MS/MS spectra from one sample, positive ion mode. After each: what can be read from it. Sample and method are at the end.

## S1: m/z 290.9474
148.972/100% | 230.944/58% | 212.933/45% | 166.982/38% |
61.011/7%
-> Likely inorganic or metal-containing ion. (p = 0.80). Elutes at 0.3 min.

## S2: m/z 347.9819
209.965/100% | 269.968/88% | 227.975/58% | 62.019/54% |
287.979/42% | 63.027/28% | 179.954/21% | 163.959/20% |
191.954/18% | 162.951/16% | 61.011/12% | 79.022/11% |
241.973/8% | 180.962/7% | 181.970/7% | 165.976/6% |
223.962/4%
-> Likely inorganic or metal-containing ion. (p = 0.80). Elutes at 0.3 min.

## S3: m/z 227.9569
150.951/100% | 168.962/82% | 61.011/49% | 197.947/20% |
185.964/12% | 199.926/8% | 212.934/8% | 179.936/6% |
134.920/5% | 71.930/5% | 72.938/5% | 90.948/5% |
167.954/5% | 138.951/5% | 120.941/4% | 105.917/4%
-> Likely inorganic or metal-containing ion. (p = 0.80). Elutes at 0.3 min.

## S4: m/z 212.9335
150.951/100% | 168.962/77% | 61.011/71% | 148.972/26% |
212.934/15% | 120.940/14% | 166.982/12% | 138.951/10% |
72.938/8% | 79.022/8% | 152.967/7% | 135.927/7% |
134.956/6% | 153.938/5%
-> Likely inorganic or metal-containing ion. (p = 0.80). Elutes at 0.3 min.

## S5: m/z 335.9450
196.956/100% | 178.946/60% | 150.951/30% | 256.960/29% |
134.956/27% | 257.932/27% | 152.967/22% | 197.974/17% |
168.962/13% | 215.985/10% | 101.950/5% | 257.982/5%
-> Likely inorganic or metal-containing ion. (p = 0.80). Elutes at 0.3 min.

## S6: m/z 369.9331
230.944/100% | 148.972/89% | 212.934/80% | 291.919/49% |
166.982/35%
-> Likely inorganic or metal-containing ion. (p = 0.80). Elutes at 0.3 min.

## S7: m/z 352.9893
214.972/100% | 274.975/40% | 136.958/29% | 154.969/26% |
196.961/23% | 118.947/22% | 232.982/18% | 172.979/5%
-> Likely inorganic or metal-containing ion. (p = 0.80). Elutes at 0.4 min.

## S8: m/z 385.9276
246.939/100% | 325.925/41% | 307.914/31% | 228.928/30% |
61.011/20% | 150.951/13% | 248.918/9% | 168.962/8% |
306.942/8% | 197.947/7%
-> Likely inorganic or metal-containing ion. (p = 0.80). Elutes at 0.4 min.

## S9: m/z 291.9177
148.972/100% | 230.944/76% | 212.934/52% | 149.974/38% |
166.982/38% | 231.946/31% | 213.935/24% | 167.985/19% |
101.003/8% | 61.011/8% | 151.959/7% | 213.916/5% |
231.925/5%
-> Likely inorganic or metal-containing ion. (p = 0.80). Elutes at 0.4 min.

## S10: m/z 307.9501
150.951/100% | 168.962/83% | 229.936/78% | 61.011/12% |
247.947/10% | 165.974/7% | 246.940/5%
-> Likely inorganic or metal-containing ion. (p = 0.80). Elutes at 0.4 min.

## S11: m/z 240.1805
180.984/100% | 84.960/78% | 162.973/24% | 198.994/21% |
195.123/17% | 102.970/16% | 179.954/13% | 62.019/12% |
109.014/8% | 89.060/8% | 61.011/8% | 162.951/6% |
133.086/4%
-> Losses from the precursor: C2H7N to 195.123. Formula: undetermined. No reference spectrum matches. Elutes at 0.6 min.

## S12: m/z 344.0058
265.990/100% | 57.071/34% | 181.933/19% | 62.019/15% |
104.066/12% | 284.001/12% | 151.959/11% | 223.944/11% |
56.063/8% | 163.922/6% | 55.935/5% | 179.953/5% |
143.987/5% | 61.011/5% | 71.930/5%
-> Small ions: 57.071 C4H9+. Formula candidates: C7H15NNaO9S2+ (score 0.17, explains 92%). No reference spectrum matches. Elutes at 0.9 min.

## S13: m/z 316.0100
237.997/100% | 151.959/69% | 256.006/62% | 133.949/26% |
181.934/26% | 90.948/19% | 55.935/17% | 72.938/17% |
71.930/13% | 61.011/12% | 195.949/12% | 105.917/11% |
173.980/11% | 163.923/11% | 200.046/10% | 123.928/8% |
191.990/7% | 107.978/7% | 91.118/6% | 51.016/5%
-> Likely inorganic or metal-containing ion. (p = 0.80). Elutes at 0.9 min.

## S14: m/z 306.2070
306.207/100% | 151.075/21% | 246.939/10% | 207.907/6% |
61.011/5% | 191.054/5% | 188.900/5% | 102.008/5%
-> Tentative composition C18H28NO3+. A better scan would help confirm this. Elutes at 1.0 min.

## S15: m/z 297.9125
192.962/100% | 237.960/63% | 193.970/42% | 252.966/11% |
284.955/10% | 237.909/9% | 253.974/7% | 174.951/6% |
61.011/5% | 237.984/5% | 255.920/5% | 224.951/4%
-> Likely inorganic or metal-containing ion. (p = 0.80). Elutes at 1.2 min.

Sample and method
Acquired on: LTQ Orbitrap
Preparation in this study: Pure compounds analysed on an LTQ Orbitrap in positive ionisation mode.
Sample metadata: run type: standard; method: LTQ Orbitrap, positive mode; material: pure plant-derived natural compound
Title: MSMS-Chooser-[PF021361-STds]
